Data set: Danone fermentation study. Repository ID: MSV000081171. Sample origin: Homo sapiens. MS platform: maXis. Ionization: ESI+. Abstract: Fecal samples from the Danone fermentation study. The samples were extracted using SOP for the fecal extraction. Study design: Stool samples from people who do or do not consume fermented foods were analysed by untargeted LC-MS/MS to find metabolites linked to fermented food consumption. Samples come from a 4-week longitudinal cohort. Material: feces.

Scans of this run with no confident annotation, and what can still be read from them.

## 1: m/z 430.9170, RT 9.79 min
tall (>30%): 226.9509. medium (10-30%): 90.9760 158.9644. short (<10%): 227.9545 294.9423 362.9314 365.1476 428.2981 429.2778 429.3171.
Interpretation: Reads as inorganic or metal-containing ion. Confidence 0.80.

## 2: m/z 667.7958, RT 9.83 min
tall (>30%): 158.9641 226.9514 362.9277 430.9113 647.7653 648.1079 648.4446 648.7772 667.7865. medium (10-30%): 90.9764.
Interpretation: Reads as inorganic or metal-containing ion. A better scan would help confirm this. Confidence 0.78.

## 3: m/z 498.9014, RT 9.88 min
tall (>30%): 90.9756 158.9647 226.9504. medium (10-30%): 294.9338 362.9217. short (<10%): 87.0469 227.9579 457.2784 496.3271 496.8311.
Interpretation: Reads as inorganic or metal-containing ion. Confidence 0.80.

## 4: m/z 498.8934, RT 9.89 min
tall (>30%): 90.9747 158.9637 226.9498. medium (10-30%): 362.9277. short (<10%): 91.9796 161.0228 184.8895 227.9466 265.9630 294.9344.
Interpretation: Reads as inorganic or metal-containing ion. Confidence 0.80.

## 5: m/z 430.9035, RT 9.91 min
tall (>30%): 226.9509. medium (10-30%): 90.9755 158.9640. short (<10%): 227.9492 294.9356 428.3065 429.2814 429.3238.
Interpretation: Reads as inorganic or metal-containing ion. Confidence 0.80.

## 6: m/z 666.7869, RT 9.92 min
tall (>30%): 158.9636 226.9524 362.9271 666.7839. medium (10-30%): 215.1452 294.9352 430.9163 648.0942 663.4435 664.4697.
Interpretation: Reads as inorganic or metal-containing ion. A better scan would help confirm this. Confidence 0.78.

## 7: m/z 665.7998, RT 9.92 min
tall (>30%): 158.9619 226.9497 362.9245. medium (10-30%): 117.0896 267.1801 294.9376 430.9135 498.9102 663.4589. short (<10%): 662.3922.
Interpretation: Reads as inorganic or metal-containing ion. Confidence 0.80.

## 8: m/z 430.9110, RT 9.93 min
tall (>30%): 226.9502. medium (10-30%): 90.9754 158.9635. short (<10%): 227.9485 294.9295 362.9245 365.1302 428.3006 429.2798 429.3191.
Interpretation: Reads as inorganic or metal-containing ion. Confidence 0.80.

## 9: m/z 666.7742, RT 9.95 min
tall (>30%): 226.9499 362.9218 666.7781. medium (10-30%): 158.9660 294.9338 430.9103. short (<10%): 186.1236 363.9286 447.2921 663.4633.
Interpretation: Reads as inorganic or metal-containing ion. Confidence 0.80.

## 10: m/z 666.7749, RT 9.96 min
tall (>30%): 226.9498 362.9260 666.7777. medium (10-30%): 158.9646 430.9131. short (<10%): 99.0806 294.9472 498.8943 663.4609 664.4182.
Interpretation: Reads as inorganic or metal-containing ion. Confidence 0.80.

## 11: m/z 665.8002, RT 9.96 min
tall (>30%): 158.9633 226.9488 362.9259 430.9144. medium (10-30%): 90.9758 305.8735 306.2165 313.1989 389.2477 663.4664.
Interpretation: Reads as inorganic or metal-containing ion. Confidence 0.80.

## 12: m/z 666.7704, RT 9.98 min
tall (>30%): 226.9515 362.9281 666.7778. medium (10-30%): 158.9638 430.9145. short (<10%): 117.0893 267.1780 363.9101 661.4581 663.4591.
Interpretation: Reads as inorganic or metal-containing ion. Confidence 0.80.

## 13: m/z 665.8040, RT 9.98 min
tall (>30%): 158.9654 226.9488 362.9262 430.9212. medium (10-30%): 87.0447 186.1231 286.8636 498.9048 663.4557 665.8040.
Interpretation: Reads as inorganic or metal-containing ion. A better scan would help confirm this. Confidence 0.78.

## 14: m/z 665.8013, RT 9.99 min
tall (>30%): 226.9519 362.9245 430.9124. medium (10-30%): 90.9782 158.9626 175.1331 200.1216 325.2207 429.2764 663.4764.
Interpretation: Reads as inorganic or metal-containing ion. A better scan would help confirm this. Confidence 0.78.

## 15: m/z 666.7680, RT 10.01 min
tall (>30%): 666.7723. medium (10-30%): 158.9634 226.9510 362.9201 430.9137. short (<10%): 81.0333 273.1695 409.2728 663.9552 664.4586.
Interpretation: Reads as inorganic or metal-containing ion. A better scan would help confirm this. Confidence 0.78.
